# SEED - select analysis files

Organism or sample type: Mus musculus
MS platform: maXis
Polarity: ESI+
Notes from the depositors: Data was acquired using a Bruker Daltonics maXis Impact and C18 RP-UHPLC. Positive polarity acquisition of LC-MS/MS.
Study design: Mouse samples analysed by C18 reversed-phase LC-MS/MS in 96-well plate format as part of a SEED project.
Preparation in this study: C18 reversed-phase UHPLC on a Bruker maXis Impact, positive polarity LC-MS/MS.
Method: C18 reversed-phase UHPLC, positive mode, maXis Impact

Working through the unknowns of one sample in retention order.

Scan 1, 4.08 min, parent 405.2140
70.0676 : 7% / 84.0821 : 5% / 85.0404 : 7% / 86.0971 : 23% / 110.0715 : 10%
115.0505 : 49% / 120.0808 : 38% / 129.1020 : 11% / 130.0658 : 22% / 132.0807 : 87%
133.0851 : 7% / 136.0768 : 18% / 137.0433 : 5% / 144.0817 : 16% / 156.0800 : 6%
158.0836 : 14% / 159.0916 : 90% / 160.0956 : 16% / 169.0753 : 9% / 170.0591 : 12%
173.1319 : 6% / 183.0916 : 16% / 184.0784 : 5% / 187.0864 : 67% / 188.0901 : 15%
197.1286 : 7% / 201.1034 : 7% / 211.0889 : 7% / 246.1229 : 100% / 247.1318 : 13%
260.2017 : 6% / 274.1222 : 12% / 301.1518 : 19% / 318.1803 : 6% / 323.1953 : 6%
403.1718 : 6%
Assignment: The ion is C20H29N4O5+. Class: Carboxylic acids and derivatives. Estimated probability 0.99.

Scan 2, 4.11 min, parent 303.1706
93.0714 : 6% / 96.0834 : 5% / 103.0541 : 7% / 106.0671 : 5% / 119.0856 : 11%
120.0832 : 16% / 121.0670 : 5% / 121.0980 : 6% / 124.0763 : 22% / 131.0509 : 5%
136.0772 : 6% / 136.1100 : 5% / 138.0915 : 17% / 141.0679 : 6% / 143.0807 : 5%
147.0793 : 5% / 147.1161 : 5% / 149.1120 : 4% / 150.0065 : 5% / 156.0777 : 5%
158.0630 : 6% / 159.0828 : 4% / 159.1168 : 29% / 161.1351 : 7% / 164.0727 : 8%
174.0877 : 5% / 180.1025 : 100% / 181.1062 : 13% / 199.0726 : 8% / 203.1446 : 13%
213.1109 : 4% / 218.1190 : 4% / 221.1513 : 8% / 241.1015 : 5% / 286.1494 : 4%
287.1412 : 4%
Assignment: Ion C17H23N2O3+, likely [M+H]+ of C17H22N2O3; structure open. Estimated probability 0.73.

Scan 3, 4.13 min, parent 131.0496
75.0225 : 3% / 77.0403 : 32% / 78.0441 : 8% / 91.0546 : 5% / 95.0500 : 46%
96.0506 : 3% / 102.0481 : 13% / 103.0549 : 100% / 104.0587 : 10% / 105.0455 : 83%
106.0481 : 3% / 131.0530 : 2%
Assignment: Best ion formula, uncertain: C9H7O+. Possibly formed in the source.

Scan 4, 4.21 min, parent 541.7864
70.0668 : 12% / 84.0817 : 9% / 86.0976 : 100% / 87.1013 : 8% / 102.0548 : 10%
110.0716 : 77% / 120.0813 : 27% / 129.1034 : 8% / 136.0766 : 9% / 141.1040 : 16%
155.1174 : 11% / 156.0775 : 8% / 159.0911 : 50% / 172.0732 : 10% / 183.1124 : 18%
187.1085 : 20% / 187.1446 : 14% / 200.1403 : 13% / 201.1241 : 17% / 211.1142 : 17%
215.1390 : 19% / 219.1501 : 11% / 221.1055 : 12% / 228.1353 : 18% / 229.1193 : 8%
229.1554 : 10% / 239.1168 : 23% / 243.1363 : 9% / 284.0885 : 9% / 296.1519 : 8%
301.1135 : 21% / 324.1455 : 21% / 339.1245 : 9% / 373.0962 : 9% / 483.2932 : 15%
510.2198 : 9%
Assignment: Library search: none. No formula scored well. Low-mass fragments fit 156.0775 C6H10N3O2+, 120.0813 C8H10N+, 110.0716 C5H8N3+, 102.0548 C4H8NO2+. Often a marker: 120.0813 (phenylalanine immonium), 110.0716 (histidine immonium); isomers are possible.

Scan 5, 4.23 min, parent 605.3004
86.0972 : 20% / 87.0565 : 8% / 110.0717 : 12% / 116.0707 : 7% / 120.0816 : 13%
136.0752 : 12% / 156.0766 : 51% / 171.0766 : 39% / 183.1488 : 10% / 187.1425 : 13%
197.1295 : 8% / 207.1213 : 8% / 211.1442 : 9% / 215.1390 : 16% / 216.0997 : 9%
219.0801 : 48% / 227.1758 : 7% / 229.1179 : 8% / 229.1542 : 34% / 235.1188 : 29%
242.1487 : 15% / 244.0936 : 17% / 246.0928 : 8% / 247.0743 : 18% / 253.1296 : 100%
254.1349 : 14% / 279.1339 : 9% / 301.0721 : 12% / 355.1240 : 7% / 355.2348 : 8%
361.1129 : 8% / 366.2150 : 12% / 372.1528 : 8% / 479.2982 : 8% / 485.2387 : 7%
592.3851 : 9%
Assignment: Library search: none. No formula scored well. Low-mass fragments fit 171.0766 C7H11N2O3+, 156.0766 C6H10N3O2+, 120.0816 C8H10N+, 116.0707 C5H10NO2+, 110.0717 C5H8N3+.

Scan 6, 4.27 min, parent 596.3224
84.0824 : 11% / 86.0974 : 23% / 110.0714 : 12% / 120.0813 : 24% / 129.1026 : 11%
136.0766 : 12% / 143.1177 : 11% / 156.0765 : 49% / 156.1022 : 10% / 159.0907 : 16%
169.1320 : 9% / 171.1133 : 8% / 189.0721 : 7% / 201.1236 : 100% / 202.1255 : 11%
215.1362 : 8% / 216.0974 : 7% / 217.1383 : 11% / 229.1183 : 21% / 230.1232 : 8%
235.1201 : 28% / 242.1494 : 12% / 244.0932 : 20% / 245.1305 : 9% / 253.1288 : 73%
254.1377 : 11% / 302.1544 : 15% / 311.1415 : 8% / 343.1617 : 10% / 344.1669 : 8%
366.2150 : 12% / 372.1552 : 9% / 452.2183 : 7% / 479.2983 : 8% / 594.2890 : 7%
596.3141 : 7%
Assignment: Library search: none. No formula scored well. Low-mass fragments fit 171.1133 C8H15N2O2+, 156.1022 C8H14NO2+, 129.1026 C6H13N2O+, 120.0813 C8H10N+, 110.0714 C5H8N3+. Often a marker: 120.0813 (phenylalanine immonium); isomers are possible.

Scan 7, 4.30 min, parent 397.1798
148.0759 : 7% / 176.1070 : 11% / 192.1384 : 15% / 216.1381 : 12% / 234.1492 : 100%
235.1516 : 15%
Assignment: Best ion formula, uncertain: C19H29N2O5S+. Class: Carboxylic acids and derivatives. Estimated probability 0.81.

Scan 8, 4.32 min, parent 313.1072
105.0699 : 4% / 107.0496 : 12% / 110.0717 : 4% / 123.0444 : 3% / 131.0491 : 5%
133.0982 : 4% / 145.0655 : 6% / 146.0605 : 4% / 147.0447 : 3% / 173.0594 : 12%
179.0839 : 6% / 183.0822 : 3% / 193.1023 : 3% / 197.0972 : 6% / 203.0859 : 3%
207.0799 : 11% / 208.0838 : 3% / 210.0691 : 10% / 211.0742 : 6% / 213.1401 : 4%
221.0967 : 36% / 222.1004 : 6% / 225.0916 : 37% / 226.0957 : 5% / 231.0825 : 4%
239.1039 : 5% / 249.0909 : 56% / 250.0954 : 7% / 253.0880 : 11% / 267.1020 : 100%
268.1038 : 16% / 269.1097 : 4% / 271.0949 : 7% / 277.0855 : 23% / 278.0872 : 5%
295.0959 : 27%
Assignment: Fragments: 267.1020 C17H15O3+, 249.0909 C17H13O2+, 225.0916 C15H13O2+, 221.0967 C16H13O+. Ion C18H17O5+, likely [M+H]+ of C18H16O5; structure open. Estimated probability 0.89.

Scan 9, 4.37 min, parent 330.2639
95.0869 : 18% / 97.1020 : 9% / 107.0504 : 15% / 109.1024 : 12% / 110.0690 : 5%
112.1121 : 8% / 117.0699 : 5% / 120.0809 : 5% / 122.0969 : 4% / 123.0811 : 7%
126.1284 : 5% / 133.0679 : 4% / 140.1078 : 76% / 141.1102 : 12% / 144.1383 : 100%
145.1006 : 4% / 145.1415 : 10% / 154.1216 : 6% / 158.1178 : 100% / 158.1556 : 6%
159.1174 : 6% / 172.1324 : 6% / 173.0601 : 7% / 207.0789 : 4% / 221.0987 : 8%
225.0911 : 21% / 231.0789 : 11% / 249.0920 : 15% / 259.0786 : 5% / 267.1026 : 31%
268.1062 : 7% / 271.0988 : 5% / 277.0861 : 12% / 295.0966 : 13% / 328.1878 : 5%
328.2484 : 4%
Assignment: Ion C18H36NO4+, likely [M+H]+ of C18H35NO4; structure open. Estimated probability 0.77.

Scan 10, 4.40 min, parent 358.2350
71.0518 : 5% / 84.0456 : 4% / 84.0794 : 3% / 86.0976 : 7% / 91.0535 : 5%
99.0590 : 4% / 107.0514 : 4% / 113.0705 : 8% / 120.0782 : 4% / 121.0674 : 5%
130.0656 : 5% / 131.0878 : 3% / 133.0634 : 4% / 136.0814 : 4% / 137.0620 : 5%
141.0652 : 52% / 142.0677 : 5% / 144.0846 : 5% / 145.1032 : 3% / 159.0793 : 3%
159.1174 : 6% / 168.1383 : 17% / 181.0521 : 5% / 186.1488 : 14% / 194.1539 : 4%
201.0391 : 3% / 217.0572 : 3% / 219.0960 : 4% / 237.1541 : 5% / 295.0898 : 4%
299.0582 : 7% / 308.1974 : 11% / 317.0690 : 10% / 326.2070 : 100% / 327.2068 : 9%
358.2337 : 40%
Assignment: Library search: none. No formula scored well. Low-mass fragments fit 168.1383 C10H18NO+, 159.1174 C12H15+, 130.0656 C9H8N+.

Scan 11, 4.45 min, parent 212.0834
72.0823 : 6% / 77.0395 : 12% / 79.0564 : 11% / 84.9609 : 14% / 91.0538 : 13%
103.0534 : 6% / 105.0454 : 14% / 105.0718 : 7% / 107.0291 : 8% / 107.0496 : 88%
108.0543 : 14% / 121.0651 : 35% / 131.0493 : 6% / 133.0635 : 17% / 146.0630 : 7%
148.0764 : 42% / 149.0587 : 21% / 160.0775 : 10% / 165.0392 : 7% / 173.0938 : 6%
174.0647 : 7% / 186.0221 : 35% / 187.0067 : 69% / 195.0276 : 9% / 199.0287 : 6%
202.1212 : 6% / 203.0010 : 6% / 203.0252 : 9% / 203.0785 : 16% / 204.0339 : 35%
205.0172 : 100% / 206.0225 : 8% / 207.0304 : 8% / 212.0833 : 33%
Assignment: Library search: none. No formula scored well. Low-mass fragments fit 121.0651 C8H9O+, 107.0496 C7H7O+, 105.0454 C6H5N2+, 91.0538 C7H7+.

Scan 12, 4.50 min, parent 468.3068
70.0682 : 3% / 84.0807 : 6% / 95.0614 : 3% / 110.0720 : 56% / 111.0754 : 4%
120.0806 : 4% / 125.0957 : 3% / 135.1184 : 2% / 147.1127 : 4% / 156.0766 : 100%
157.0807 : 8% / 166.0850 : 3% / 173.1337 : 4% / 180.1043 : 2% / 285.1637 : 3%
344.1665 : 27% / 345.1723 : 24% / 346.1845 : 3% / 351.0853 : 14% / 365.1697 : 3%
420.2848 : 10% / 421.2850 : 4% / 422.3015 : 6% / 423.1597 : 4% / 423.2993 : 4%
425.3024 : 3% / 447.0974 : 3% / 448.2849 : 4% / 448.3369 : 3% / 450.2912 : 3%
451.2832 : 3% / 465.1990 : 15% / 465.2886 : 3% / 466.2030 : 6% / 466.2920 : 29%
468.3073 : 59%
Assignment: Best ion formula, uncertain: C24H42N3O6+. Another ion of the same compound would help confirm this. Estimated probability 0.83.

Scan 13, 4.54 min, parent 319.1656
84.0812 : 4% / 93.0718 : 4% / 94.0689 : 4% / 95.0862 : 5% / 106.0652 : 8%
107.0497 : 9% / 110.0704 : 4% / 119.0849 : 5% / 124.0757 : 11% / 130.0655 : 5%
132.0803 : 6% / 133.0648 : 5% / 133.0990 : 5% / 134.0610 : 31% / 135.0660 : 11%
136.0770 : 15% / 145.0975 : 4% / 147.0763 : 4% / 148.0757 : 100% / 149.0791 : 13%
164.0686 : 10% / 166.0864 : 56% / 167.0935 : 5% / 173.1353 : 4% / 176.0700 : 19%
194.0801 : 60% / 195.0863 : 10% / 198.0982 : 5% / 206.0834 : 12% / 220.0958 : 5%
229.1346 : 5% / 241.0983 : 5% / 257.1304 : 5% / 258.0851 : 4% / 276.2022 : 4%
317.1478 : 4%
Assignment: Ion C17H23N2O4+, likely [M+H]+ of C17H22N2O4; structure open. Estimated probability 0.84.

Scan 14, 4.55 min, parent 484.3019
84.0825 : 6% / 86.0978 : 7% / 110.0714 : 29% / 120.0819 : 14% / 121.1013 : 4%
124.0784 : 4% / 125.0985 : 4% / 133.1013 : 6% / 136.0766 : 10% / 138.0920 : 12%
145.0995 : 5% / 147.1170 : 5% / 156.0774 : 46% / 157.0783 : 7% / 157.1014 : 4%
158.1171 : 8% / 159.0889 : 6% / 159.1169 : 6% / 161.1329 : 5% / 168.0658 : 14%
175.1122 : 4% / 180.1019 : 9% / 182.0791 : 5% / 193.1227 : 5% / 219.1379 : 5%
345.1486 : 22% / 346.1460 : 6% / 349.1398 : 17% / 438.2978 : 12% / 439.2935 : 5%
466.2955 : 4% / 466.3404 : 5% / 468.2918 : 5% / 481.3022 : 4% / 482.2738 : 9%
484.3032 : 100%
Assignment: Ion C24H42N3O7+, likely [M+H]+ of C24H41N3O7; structure open. This scan alone may not settle the call. Estimated probability 0.70.

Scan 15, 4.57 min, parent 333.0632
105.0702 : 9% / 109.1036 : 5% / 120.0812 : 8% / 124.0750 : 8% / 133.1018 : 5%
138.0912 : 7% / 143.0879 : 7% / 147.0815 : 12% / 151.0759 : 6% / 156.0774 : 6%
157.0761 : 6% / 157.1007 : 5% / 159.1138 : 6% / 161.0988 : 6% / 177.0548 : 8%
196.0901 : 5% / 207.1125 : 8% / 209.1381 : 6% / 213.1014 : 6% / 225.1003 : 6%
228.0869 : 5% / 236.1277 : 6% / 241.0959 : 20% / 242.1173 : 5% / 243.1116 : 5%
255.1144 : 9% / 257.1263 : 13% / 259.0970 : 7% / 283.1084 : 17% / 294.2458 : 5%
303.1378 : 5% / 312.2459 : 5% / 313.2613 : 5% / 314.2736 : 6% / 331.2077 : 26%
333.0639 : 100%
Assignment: The ion is C12H14N4NaO4S+. Another ion of the same compound would help confirm this.
